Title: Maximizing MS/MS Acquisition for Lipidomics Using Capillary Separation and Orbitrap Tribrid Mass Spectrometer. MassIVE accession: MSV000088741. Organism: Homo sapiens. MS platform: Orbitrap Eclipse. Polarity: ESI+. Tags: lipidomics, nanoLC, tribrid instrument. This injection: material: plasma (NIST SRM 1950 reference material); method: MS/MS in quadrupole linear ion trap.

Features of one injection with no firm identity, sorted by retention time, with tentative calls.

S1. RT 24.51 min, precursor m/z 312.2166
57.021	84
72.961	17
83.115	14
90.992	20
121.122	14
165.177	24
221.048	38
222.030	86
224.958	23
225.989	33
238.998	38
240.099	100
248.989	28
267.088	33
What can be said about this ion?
Best ion formula, uncertain: C17H30NO4+. Some main peaks are unassigned, so the spectrum may be mixed.

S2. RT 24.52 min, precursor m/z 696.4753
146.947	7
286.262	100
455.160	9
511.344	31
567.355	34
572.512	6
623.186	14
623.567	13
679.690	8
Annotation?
Best ion formula, uncertain: C42H67NO5P+. Another ion of the same compound would help confirm this. Some main peaks are unassigned, so the spectrum may be mixed.

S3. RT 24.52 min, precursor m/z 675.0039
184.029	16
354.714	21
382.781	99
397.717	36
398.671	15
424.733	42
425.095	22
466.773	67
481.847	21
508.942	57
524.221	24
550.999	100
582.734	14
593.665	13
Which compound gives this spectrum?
Reads as inorganic or metal-containing ion. Estimated probability 0.65.

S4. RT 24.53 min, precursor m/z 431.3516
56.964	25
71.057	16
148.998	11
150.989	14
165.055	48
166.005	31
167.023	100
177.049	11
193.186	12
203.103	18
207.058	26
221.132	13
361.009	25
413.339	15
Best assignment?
Best ion formula, uncertain: C28H47O3+. Some main peaks are unassigned, so the spectrum may be mixed.

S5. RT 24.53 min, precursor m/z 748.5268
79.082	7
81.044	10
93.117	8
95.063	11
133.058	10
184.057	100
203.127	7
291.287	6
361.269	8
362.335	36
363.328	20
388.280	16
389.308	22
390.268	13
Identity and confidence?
The ion is C43H75NO7P+. A better scan would help confirm this.

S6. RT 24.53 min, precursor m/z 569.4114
95.046	6
123.026	5
184.016	5
271.133	4
368.323	8
369.350	24	C27H45+
401.194	10
405.200	6
457.286	100	C28H42O3P+ (C8H16 lost)
457.757	5
513.438	95
Best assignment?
Best ion formula, uncertain: C36H58O3P+. Estimated probability 0.57.
Chance of each structure for C36H57O3P [M+H]+: CCCCC(CC)COp1oc2c(C(C)(C)C)cc(C(C)(C)C)cc2c2cc(C(C)(C)C)cc(C(C)(C)C)c2o1 19%; CCCCC(CC)COp1oc2c(C(C)(C)C)cc(CC(C)C)cc2c2cc(CC(C)C)cc(C(C)(C)C)c2o1 3%; other 78%

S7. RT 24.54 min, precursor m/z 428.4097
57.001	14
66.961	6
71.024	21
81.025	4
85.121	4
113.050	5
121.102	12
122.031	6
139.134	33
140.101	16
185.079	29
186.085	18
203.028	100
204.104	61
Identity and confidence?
Best ion formula, uncertain: C26H54NO3+. Some main peaks are unassigned, so the spectrum may be mixed.

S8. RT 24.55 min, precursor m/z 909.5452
184.000	8
283.062	100	C7H16NaO10+
284.015	38	C11H8O9+•
284.970	21
341.263	9
342.259	7
343.406	6
504.391	7
526.306	7
629.488	9
650.598	11	C45H78O2+•
651.542	41	C38H77NaO4P+
651.990	7
669.695	7
What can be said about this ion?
C47H83NaO13P+; most likely C47H83O13P as [M+Na]+. No structure assigned. Likely class: Glycerophospholipids. A better scan would help confirm this. Estimated probability 0.84.

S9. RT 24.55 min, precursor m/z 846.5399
86.008	19
162.962	17
184.028	100
221.080	6	C12H13O4+
264.221	7
265.246	6
295.073	6
351.240	4
663.497	81	C43H67O5+ (C3H15KNO3P lost)
787.434	31
Identity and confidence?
A weak lead: PC 38:5, C46H82NO8P, [M+K]+. Another ion of the same compound would help confirm this. Estimated probability 0.62.

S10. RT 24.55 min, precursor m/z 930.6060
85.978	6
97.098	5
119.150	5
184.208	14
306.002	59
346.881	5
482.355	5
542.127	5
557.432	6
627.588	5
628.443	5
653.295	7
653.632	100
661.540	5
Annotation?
Best ion formula, uncertain: C49H89NO13P+.

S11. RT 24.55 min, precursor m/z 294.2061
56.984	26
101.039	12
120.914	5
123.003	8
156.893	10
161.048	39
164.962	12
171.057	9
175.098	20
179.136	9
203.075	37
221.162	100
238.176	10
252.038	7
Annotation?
Best ion formula, uncertain: C17H28NO3+. A better scan would help confirm this. Some main peaks are unassigned, so the spectrum may be mixed.

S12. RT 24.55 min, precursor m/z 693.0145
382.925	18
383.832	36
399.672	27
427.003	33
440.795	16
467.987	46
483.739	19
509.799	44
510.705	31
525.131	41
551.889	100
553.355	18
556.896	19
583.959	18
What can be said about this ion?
Reads as inorganic or metal-containing ion. Estimated probability 0.65.

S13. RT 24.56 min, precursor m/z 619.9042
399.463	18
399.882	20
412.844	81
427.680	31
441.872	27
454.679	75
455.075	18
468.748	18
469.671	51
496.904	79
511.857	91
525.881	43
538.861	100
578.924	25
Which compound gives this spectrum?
Reads as inorganic or metal-containing ion. Estimated probability 0.65.

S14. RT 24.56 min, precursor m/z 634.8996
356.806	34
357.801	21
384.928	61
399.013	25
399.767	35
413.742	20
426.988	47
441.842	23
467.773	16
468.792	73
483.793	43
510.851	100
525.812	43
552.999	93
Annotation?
Reads as inorganic or metal-containing ion. Estimated probability 0.65.

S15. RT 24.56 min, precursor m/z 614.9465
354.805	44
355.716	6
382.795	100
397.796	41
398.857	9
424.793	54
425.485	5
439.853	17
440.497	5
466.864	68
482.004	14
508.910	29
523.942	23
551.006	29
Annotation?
Reads as inorganic or metal-containing ion. Estimated probability 0.65.
